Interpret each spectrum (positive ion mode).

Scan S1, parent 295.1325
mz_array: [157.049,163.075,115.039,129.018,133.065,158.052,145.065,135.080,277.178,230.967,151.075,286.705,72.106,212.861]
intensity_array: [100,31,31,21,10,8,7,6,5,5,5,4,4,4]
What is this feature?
The ion is C19H19O3+. This scan alone may not settle the call. Some main peaks are unassigned, so the spectrum may be mixed. Retention time: 9.4 min.

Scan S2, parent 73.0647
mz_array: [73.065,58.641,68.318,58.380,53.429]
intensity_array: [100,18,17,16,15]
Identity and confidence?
The ion is C4H9O+. This scan alone may not settle the call. Retention time: 9.4 min.

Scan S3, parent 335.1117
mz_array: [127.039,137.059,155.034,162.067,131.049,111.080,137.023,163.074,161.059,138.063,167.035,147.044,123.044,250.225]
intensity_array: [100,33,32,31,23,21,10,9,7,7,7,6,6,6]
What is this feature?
Likely formula C17H18O7 ([M+H]+, ion C17H19O7+). This scan alone may not settle the call. Retention time: 9.5 min.

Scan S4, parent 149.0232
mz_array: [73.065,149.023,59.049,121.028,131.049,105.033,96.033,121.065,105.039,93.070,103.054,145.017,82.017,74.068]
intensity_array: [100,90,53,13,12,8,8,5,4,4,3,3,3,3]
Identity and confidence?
Neutral losses: CO to 121.028. The ion is C8H5O3+. Possibly formed in the source. Some main peaks are unassigned, so the spectrum may be mixed. Retention time: 9.4 min.

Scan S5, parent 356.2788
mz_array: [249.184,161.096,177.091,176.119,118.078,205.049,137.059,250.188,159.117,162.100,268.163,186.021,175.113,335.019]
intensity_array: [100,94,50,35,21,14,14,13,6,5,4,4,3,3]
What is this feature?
Fragment formulas: 177.091 C11H13O2+, 161.096 C11H13O+. Best ion formula, uncertain: C20H38NO4+. Retention time: 9.4 min.

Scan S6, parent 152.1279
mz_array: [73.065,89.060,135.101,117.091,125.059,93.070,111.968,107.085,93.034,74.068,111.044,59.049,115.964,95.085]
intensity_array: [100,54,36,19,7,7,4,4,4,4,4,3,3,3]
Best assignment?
Neutral losses: NH3 to 135.101, H2O + NH3 to 117.091. Fragments: 135.101 C6H15O3+, 117.091 C6H13O2+, 89.060 C4H9O2+, 73.065 C4H9O+. Tentatively 2-(2-Ethoxyethoxy)ethanol, CCOCCOCCO (C6H14O3, [M+NH4]+). Retention time: 9.5 min.
Structure candidates for C6H14O3 [M+NH4]+, most likely first: 2-(2-Ethoxyethoxy)ethanol, CCOCCOCCO (54%); something else (46%)

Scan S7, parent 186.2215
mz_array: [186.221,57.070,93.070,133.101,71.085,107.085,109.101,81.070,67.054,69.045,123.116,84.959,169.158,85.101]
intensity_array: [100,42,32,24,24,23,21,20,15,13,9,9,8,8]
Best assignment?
Fragments: 85.101 C6H13+, 71.085 C5H11+, 57.070 C4H9+. The ion is C12H28N+. Retention time: 9.4 min.

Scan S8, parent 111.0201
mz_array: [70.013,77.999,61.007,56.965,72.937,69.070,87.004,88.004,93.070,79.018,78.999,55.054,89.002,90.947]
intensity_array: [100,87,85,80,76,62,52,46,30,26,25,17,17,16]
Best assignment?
Best ion formula, uncertain: C4H8KO+. Another ion of the same compound would help confirm this. Some main peaks are unassigned, so the spectrum may be mixed. Retention time: 9.4 min.

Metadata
The study covers: Aspergillaceae sp., Meruliaceae sp.
MS platform: Q Exactive Plus
Extract: 50/50 methanol/water
Material: unwetted wood shavings
Data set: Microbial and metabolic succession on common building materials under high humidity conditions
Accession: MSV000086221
